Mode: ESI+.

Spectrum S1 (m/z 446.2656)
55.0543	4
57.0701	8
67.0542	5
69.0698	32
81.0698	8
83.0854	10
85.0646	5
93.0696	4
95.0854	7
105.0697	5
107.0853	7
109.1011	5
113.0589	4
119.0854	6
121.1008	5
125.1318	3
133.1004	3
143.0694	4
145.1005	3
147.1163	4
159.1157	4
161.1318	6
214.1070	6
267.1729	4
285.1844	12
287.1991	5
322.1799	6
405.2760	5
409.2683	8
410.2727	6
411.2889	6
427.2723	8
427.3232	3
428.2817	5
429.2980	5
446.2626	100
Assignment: Low-mass fragments fit 161.1318 C12H17+, 147.1163 C11H15+, 145.1005 C11H13+, 125.1318 C9H17+, 119.0854 C9H11+, 109.1011 C8H13+, 107.0853 C8H11+, 105.0697 C8H9+, 95.0854 C7H11+, 93.0696 C7H9+, 85.0646 C5H9O+, 83.0854 C6H11+, 81.0698 C6H9+, 69.0698 C5H9+, 67.0542 C5H7+, 57.0701 C4H9+, 55.0543 C4H7+. Ranked ion formulas (unconfirmed): C22H41NO6P+ (68% of fragment height). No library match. Observed at 8.7 min.

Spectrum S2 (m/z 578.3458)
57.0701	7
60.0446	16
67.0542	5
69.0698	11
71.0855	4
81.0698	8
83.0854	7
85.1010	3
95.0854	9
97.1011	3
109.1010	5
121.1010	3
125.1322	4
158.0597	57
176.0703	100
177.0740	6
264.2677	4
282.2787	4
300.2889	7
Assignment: Ranked ion formulas (unconfirmed): C35H48NO6+ (96% of fragment height). If C35H48NO6+: assigned ions: 300.2889 C18H38NO2+, 282.2787 C18H36NO+, 176.0703 C10H10NO2+, 158.0597 C10H8NO+, 125.1322 C9H17+, 109.1010 C8H13+, 95.0854 C7H11+, 83.0854 C6H11+, 81.0698 C6H9+, 71.0855 C5H11+, 69.0698 C5H9+, 67.0542 C5H7+, 60.0446 C2H6NO+, 57.0701 C4H9+. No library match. Observed at 8.7 min.

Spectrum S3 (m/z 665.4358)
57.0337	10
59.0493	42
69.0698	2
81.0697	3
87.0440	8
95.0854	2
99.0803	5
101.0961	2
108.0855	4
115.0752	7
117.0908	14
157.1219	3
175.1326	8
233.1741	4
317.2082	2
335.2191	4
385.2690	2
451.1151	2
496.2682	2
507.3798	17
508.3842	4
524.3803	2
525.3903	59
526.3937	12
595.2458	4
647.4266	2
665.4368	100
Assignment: Ranked ion formulas (unconfirmed): C36H61N2O9+ (84% of fragment height). The first would be C36H60N2O9 as [M+H]+. If C36H61N2O9+: fragments: 525.3903 C29H53N2O6+, 507.3798 C29H51N2O5+, 233.1741 C12H25O4+, 175.1326 C9H19O3+, 157.1219 C9H17O2+, 117.0908 C6H13O2+, 115.0752 C6H11O2+, 99.0803 C6H11O+, 87.0440 C4H7O2+, 81.0697 C6H9+, 59.0493 C3H7O+, 57.0337 C3H5O+. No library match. Observed at 8.7 min.

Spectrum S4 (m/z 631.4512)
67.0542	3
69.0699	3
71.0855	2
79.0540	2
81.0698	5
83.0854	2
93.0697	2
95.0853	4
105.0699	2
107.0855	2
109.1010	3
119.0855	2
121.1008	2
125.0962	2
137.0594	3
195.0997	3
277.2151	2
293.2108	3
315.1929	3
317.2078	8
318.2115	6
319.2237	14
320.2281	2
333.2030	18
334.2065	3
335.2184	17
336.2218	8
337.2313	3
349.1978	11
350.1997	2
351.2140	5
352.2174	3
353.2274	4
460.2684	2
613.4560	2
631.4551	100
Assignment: Best ion formula, uncertain: C36H64NaO7+. A better scan would help confirm this. (p = 0.62). Observed at 8.7 min.
Peaks:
  67.0542 C5H7+
  69.0699 C5H9+
  71.0855 C5H11+
  79.0540 C6H7+
  81.0698 C6H9+
  83.0854 C6H11+
  93.0697 C7H9+
  95.0853 C7H11+
  105.0699 C8H9+
  107.0855 C8H11+
  109.1010 C8H13+
  119.0855 C9H11+
  125.0962 C8H13O+
  137.0594 C8H9O2+
  195.0997 C9H16NaO3+
  277.2151 C18H29O2+
  293.2108 C18H29O3+
  315.1929 C18H28NaO3+
  317.2078 C18H30NaO3+
  319.2237 C18H32NaO3+
  333.2030 C18H30NaO4+
  335.2184 C18H32NaO4+
  349.1978 C18H30NaO5+
  351.2140 C18H32NaO5+
  631.4551 C36H64NaO7+ precursor

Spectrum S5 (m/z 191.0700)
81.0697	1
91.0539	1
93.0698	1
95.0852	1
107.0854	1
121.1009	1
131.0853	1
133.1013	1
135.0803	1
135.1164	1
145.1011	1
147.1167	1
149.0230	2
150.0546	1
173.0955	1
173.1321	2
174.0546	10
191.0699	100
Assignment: Likely calcium adduct ion: CaC5H15N2O3+. (p = 0.57). Observed at 8.6 min.

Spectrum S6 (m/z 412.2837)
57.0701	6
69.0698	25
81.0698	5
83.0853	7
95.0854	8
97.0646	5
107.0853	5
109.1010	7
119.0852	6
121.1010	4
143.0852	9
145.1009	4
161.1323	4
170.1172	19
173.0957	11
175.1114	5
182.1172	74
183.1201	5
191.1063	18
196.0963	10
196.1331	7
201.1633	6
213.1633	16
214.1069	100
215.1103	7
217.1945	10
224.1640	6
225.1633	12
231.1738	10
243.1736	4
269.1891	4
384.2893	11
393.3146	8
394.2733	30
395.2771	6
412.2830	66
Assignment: C26H38NO3+; most likely C26H37NO3 as [M+H]+. No structure assigned. (p = 0.80). Observed at 8.6 min.
Peaks:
  57.0701 C4H9+
  69.0698 C5H9+
  81.0698 C6H9+
  83.0853 C6H11+
  95.0854 C7H11+
  97.0646 C6H9O+
  107.0853 C8H11+
  109.1010 C8H13+
  119.0852 C9H11+
  143.0852 C11H11+
  145.1009 C11H13+
  170.1172 C9H16NO2+
  173.0957 C12H13O+
  175.1114 C12H15O+
  182.1172 C10H16NO2+
  191.1063 C12H15O2+
  196.0963 C10H14NO3+
  196.1331 C11H18NO2+
  201.1633 C15H21+
  213.1633 C16H21+ (loss of C10H17NO3)
  217.1945 C16H25+ (loss of C10H13NO3)
  224.1640 C13H22NO2+ (loss of C13H16O)
  225.1633 C17H21+ (loss of C9H17NO3)
  231.1738 C16H23O+ (loss of C10H15NO2)
  269.1891 C19H25O+ (loss of C7H13NO2)
  384.2893 C25H38NO2+ (loss of CO)
  394.2733 C26H36NO2+ (loss of H2O)
  412.2830 C26H38NO3+ precursor

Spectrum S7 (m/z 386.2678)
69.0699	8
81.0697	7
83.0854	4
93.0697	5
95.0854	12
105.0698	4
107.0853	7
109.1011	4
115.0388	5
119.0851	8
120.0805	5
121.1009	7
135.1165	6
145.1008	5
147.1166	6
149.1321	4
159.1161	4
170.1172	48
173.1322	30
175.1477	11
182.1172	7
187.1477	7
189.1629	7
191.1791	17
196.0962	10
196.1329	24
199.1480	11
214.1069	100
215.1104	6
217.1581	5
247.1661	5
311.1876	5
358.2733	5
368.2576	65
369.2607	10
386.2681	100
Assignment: C24H36NO3+; most likely C24H35NO3 as [M+H]+. No structure assigned. (p = 0.90). Observed at 8.7 min.
Peaks:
  69.0699 C5H9+
  81.0697 C6H9+
  83.0854 C6H11+
  93.0697 C7H9+
  95.0854 C7H11+
  105.0698 C8H9+
  107.0853 C8H11+
  109.1011 C8H13+
  115.0388 C5H7O3+
  119.0851 C9H11+
  120.0805 C8H10N+
  135.1165 C10H15+
  145.1008 C11H13+
  147.1166 C11H15+
  159.1161 C12H15+
  170.1172 C9H16NO2+
  173.1322 C13H17+
  175.1477 C13H19+
  182.1172 C10H16NO2+
  187.1477 C14H19+ (loss of C10H17NO3)
  189.1629 C14H21+ (loss of C10H15NO3)
  191.1791 C14H23+ (loss of C10H13NO3)
  196.0962 C10H14NO3+ (loss of C14H22)
  196.1329 C11H18NO2+ (loss of C13H18O)
  199.1480 C15H19+ (loss of C9H17NO3)
  217.1581 C15H21O+ (loss of C9H15NO2)
  358.2733 C23H36NO2+ (loss of CO)
  368.2576 C24H34NO2+ (loss of H2O)
  386.2681 C24H36NO3+ precursor

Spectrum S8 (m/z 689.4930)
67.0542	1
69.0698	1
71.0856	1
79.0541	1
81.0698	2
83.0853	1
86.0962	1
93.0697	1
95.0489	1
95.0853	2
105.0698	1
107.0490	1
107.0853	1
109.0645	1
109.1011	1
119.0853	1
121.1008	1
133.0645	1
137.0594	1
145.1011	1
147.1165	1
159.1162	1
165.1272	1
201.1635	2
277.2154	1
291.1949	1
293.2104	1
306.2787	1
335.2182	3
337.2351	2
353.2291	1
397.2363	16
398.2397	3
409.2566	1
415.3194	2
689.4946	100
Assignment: Low-mass fragments fit 165.1272 C11H17O+, 159.1162 C12H15+, 145.1011 C11H13+, 119.0853 C9H11+, 109.1011 C8H13+, 107.0853 C8H11+, 107.0490 C7H7O+, 105.0698 C8H9+, 95.0853 C7H11+, 95.0489 C6H7O+, 93.0697 C7H9+, 86.0962 C5H12N+, 83.0853 C6H11+, 81.0698 C6H9+, 69.0698 C5H9+, 67.0542 C5H7+. No confident formula. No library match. Observed at 8.5 min.

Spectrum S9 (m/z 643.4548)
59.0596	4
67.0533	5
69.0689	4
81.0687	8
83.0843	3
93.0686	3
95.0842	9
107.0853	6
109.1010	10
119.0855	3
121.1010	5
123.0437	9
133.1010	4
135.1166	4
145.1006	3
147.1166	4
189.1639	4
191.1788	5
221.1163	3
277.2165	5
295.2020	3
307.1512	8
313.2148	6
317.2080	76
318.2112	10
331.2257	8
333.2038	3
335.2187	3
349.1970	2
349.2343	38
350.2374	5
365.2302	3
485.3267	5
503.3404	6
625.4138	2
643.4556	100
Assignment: Low-mass fragments fit 135.1166 C10H15+, 123.0437 C7H7O2+, 109.1010 C8H13+, 107.0853 C8H11+. No confident formula. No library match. Observed at 8.6 min.

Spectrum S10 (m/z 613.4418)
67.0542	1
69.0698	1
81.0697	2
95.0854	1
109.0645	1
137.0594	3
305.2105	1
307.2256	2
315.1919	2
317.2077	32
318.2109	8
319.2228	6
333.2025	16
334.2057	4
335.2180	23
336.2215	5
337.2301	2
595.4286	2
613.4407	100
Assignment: Best ion formula, uncertain: C33H61N2O8+. A better scan would help confirm this. Observed at 8.8 min.

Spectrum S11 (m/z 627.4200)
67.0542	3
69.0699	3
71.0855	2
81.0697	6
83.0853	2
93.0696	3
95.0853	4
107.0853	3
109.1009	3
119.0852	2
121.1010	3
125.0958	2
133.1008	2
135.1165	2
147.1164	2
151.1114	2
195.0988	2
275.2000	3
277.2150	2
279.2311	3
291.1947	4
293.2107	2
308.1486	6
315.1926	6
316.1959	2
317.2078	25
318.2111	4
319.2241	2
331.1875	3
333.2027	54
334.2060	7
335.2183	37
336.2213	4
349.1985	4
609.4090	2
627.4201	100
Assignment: C36H60NaO7+; most likely C36H60O7 as [M+Na]+. No structure assigned. Another ion of the same compound would help confirm this. (p = 0.85). Observed at 8.7 min.
Peaks:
  67.0542 C5H7+
  69.0699 C5H9+
  81.0697 C6H9+
  83.0853 C6H11+
  93.0696 C7H9+
  95.0853 C7H11+
  107.0853 C8H11+
  109.1009 C8H13+
  119.0852 C9H11+
  275.2000 C18H27O2+
  277.2150 C18H29O2+
  279.2311 C18H31O2+
  291.1947 C18H27O3+
  293.2107 C18H29O3+
  315.1926 C18H28NaO3+
  317.2078 C18H30NaO3+
  331.1875 C18H28NaO4+
  333.2027 C18H30NaO4+
  335.2183 C18H32NaO4+
  349.1985 C18H30NaO5+
  627.4201 C36H60NaO7+ precursor

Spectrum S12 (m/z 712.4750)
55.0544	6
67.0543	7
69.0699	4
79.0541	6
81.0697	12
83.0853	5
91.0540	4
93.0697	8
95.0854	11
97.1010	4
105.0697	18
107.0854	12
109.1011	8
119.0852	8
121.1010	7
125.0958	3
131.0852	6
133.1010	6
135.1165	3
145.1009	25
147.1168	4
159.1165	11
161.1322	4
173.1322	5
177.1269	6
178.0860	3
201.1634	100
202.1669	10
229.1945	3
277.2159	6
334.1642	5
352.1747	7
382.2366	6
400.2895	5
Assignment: Low-mass fragments fit 173.1322 C13H17+, 159.1165 C12H15+, 145.1009 C11H13+, 131.0852 C10H11+, 119.0852 C9H11+, 109.1011 C8H13+, 107.0854 C8H11+, 105.0697 C8H9+, 95.0854 C7H11+, 93.0697 C7H9+, 81.0697 C6H9+, 79.0541 C6H7+, 67.0543 C5H7+, 55.0544 C4H7+. No confident formula. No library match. Observed at 8.7 min.

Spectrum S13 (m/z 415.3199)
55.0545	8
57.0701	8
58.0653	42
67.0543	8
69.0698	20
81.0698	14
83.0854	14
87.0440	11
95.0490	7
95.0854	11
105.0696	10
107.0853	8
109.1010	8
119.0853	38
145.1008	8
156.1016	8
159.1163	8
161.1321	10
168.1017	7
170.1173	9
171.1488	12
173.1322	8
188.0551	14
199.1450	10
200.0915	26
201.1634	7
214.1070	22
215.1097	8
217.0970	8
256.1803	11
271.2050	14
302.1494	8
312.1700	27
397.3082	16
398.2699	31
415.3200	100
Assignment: C27H43O3+; most likely C27H42O3 as [M+H]+. No structure assigned. A better scan would help confirm this. (p = 0.78). Observed at 8.7 min.
Peaks:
  55.0545 C4H7+
  57.0701 C4H9+
  67.0543 C5H7+
  69.0698 C5H9+
  81.0698 C6H9+
  83.0854 C6H11+
  87.0440 C4H7O2+
  95.0490 C6H7O+
  95.0854 C7H11+
  105.0696 C8H9+
  107.0853 C8H11+
  109.1010 C8H13+
  119.0853 C9H11+
  145.1008 C11H13+
  159.1163 C12H15+
  161.1321 C12H17+
  173.1322 C13H17+
  201.1634 C15H21+
  271.2050 C19H27O+ (loss of C8H16O2)
  397.3082 C27H41O2+ (loss of H2O)
  415.3200 C27H43O3+ precursor

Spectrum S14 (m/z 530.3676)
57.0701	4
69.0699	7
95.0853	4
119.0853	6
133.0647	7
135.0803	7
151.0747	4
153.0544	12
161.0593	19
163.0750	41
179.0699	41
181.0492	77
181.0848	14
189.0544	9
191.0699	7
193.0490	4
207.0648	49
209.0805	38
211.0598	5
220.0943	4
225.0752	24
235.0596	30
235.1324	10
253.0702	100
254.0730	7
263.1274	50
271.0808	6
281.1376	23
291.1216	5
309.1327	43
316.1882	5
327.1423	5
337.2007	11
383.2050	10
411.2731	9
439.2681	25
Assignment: C28H52NO8+; most likely C28H48O8 as [M+NH4]+. No structure assigned. (p = 0.87). Observed at 8.7 min.
Peaks:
  57.0701 C4H9+
  69.0699 C5H9+
  95.0853 C7H11+
  119.0853 C9H11+
  133.0647 C9H9O+
  135.0803 C9H11O+
  153.0544 C8H9O3+
  161.0593 C10H9O2+
  163.0750 C10H11O2+
  179.0699 C10H11O3+
  181.0492 C9H9O4+
  181.0848 C10H13O3+
  189.0544 C11H9O3+
  191.0699 C11H11O3+
  193.0490 C10H9O4+
  207.0648 C11H11O4+
  209.0805 C11H13O4+
  211.0598 C10H11O5+
  225.0752 C11H13O5+
  235.0596 C12H11O5+
  235.1324 C14H19O3+
  253.0702 C12H13O6+
  263.1274 C15H19O4+
  271.0808 C12H15O7+
  281.1376 C15H21O5+
  291.1216 C16H19O5+
  411.2731 C23H39O6+ (loss of C5H13NO2)

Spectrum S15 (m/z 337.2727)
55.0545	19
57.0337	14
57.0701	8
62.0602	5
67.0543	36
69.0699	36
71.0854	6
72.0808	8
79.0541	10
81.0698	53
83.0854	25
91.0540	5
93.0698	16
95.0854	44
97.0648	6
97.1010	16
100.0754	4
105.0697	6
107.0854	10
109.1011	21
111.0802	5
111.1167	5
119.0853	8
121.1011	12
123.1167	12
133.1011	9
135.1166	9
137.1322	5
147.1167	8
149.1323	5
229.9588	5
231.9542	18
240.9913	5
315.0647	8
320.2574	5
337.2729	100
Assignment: A weak lead: MG 18:2, C21H38O4, [M+H-H2O]+. (p = 0.69). Observed at 8.6 min.
Peaks:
  55.0545 C4H7+
  57.0337 C3H5O+
  57.0701 C4H9+
  67.0543 C5H7+
  69.0699 C5H9+
  71.0854 C5H11+
  79.0541 C6H7+
  81.0698 C6H9+
  83.0854 C6H11+
  91.0540 C7H7+
  93.0698 C7H9+
  95.0854 C7H11+
  97.0648 C6H9O+
  97.1010 C7H13+
  105.0697 C8H9+
  107.0854 C8H11+
  109.1011 C8H13+
  111.0802 C7H11O+
  111.1167 C8H15+
  119.0853 C9H11+
  123.1167 C9H15+
  135.1166 C10H15+
  137.1322 C10H17+
  147.1167 C11H15+ (loss of C10H22O3)
  149.1323 C11H17+ (loss of C10H20O3)
  337.2729 C21H37O3+ precursor

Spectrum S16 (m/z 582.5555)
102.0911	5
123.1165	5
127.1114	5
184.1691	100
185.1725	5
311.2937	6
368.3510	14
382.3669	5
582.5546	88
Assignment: Best ion formula, uncertain: C35H72N3O3+. A better scan would help confirm this. (p = 0.72). Observed at 8.7 min.
Peaks:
  102.0911 C5H12NO+
  123.1165 C9H15+
  127.1114 C8H15O+
  184.1691 C11H22NO+
  311.2937 C20H39O2+
  368.3510 C23H46NO2+
  382.3669 C24H48NO2+
  582.5546 C35H72N3O3+ precursor

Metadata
Sample origin: Alternaria
MS platform: Q Exactive
Sample: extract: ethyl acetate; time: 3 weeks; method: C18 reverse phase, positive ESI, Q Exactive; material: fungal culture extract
Dataset: Chemical and Genetic Fungal Diversity
